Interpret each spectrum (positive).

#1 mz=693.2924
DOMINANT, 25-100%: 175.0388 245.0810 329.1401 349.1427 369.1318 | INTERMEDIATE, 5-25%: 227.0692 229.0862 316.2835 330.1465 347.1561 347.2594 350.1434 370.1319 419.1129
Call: Ion formula C38H45O12+; adduct and structure open. Likely class: Coumarins and derivatives. Estimated probability 0.99. Eluted at 5.9 min.
Fragment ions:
175.0388 = C10H7O3+
229.0862 = C14H13O3+
245.0810 = C14H13O4+
329.1401 = C19H21O5+
330.1465 = C19H22O5+•
347.1561 = C12H27O11+
347.2594 = C22H35O3+
349.1427 = C22H21O4+
419.1129 = C24H19O7+

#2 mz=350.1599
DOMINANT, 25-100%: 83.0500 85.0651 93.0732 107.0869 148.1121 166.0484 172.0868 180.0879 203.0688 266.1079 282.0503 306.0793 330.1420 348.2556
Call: Low-mass fragments fit 172.0868 C10H10N3+, 148.1121 C10H14N+, 85.0651 C5H9O+. No formula scored well. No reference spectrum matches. Eluted at 6.0 min.

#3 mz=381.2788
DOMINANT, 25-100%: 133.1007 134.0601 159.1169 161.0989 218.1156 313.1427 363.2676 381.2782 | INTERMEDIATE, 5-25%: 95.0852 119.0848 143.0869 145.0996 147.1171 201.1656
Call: Ion formula probably C26H37O2+. Possibly formed in the source. Eluted at 7.3 min.

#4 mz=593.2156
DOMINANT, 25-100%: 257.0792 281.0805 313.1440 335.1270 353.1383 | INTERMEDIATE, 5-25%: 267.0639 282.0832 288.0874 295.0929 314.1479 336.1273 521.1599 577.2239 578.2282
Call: Likely formula C34H34O8 ([M+Na]+, ion C34H34NaO8+). Estimated probability 0.88. Eluted at 7.7 min.
Fragment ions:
257.0792 = C13H14NaO4+
267.0639 = C14H12NaO4+
281.0805 = C17H13O4+
313.1440 = C19H21O4+
353.1383 = C21H21O5+

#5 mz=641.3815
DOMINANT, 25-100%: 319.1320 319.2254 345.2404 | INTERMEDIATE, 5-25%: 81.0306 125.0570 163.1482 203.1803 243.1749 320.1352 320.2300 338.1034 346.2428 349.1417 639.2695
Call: Ion formula probably C39H54NaO6+. Estimated probability 0.59. Eluted at 7.8 min.
Fragment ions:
81.0306 = C3H6NaO+
125.0570 = C5H10NaO2+
163.1482 = C12H19+
203.1803 = C15H23+
243.1749 = C17H23O+
319.1320 = C19H20NaO3+
319.2254 = C18H32NaO3+
345.2404 = C20H34NaO3+
349.1417 = C20H22NaO4+

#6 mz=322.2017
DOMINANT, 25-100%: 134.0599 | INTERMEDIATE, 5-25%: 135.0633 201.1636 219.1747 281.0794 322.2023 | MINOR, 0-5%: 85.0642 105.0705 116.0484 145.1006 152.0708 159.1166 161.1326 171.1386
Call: Likely formula C18H27NO4 ([M+H]+, ion C18H28NO4+). Estimated probability 0.71. Eluted at 8.5 min.
Fragment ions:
134.0599 = C8H8NO+
145.1006 = C11H13+
152.0708 = C8H10NO2+
161.1326 = C12H17+
201.1636 = C15H21+
219.1747 = C15H23O+
322.2023 = precursor

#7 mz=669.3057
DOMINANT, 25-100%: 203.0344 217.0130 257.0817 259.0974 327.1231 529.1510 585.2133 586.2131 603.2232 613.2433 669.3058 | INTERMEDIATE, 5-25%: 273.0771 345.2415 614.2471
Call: Losses from the precursor: C4H8 to 613.2433. Tentative formulas, best first: C40H45O9+ 0.31. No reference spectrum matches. Eluted at 9.1 min.

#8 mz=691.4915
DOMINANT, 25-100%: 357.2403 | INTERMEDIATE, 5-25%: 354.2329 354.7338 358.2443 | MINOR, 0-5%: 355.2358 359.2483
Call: Ion formula probably C42H68NaO6+. Another ion of the same compound would help confirm this. Estimated probability 0.81. Eluted at 9.6 min.
Fragment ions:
357.2403 = C21H34NaO3+

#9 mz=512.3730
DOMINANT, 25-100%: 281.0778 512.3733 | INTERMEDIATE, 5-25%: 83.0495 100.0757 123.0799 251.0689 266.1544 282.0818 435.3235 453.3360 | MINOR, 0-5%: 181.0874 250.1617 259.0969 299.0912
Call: Low-mass fragments fit 100.0757 C5H10NO+, 83.0495 C5H7O+. No formula scored well. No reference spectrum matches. Eluted at 9.7 min.

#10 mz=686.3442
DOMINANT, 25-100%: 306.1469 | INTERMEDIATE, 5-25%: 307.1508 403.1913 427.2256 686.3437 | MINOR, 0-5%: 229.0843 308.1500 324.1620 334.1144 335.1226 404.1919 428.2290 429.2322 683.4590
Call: Tentative formulas, best first: C35H54NNaO9P+ 0.13. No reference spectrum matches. Eluted at 9.9 min.

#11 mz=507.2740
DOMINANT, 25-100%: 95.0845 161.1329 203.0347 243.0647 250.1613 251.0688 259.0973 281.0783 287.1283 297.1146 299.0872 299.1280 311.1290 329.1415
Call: Low-mass fragments fit 161.1329 C12H17+. No formula scored well. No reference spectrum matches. Eluted at 10.2 min.

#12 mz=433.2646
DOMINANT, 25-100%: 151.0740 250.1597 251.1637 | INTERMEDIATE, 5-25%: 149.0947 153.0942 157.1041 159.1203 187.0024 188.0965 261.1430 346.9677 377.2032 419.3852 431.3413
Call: Losses from the precursor: C4H8 to 377.2032. No formula scored well. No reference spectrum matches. Eluted at 10.6 min.

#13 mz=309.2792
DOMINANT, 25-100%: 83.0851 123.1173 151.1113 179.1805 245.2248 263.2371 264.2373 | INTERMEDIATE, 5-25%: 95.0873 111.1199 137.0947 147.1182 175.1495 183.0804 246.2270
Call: Likely the lipid FA 18:2 ethyl ester (C20H36O2, [M+H]+). Eluted at 11.4 min.

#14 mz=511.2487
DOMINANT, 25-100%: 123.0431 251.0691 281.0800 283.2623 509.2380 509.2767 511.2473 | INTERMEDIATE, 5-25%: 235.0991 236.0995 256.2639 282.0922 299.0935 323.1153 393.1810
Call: No formula scored well. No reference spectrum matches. Eluted at 13.7 min.

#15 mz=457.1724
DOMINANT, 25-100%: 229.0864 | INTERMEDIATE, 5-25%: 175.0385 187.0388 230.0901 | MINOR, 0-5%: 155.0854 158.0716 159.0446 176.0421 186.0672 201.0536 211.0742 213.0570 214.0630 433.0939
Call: Tentative formulas, best first: C22H25N4O7+ 0.53. Top candidate: [M+H]+ of C22H24N4O7. Under C22H25N4O7+: fragment formulas: 229.0864 C14H13O3+, 187.0388 C11H7O3+, 175.0385 C10H7O3+, 159.0446 C10H7O2+. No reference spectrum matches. Eluted at 15.0 min.

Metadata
Species: Citrus sinensis
Mass spectrometer: maXis 4G
Study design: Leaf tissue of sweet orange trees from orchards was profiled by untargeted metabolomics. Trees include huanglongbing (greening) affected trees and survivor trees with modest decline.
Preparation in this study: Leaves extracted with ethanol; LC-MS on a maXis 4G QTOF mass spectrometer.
Extract: ethanol
Method: maXis 4G LC-MS
Material: leaf
Title: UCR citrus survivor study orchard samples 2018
